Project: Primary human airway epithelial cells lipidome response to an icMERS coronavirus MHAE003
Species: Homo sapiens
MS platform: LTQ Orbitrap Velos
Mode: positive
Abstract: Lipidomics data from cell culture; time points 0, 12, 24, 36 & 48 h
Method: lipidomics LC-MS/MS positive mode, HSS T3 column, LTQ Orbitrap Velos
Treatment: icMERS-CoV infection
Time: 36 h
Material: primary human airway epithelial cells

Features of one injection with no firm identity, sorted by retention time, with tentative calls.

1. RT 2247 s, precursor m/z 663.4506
184.073; 3 / 439.202; 15 C26H32O4P+ / 495.264; 100 C30H40O4P+ loss of C12H24 / 551.327; 75 C34H48O4P+ loss of C8H16 / 607.390; 28 C38H56O4P+ loss of C4H8 / 663.455; 5 C42H64O4P+ (precursor)
Result: Likely Tris(2,4-di-tert-butylphenyl)phosphate, CC(C)(C)c1ccc(OP(=O)(Oc2ccc(C(C)(C)C)cc2C(C)(C)C)Oc2ccc(C(C)(C)C)cc2C(C)(C)C)c(C(C)(C)C)c1 (C42H63O4P, [M+H]+). Likely class: Organic phosphoric acids and derivatives. Estimated probability 0.80.
Candidates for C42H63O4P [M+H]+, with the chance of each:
- 0.80 Tris(2,4-di-tert-butylphenyl)phosphate, CC(C)(C)c1ccc(OP(=O)(Oc2ccc(C(C)(C)C)cc2C(C)(C)C)Oc2ccc(C(C)(C)C)cc2C(C)(C)C)c(C(C)(C)C)c1
- 0.04 tris(3,5-ditert-butylphenyl) phosphate, CC(C)(C)c1cc(OP(=O)(Oc2cc(C(C)(C)C)cc(C(C)(C)C)c2)Oc2cc(C(C)(C)C)cc(C(C)(C)C)c2)cc(C(C)(C)C)c1
- 0.16 none of these

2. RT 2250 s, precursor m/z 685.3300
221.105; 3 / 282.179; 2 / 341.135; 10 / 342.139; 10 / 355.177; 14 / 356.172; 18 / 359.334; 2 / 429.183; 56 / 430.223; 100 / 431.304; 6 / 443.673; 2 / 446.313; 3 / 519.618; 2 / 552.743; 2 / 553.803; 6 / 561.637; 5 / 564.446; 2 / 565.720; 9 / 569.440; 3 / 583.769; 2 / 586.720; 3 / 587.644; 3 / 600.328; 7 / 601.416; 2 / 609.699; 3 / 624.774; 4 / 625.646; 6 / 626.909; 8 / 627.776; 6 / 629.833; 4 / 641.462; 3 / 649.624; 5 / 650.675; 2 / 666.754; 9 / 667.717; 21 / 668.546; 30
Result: Reads as siloxane background ion. A better scan would help confirm this. Estimated probability 0.93.

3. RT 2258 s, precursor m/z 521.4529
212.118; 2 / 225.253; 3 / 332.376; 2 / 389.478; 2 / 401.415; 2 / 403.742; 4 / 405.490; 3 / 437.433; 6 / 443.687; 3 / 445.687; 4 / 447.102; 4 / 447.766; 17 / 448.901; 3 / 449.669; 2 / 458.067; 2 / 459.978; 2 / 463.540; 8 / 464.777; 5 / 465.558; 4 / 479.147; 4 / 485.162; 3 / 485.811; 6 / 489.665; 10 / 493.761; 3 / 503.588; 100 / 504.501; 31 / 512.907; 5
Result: Composition C33H61O4+; not identified further. A better scan would help confirm this.
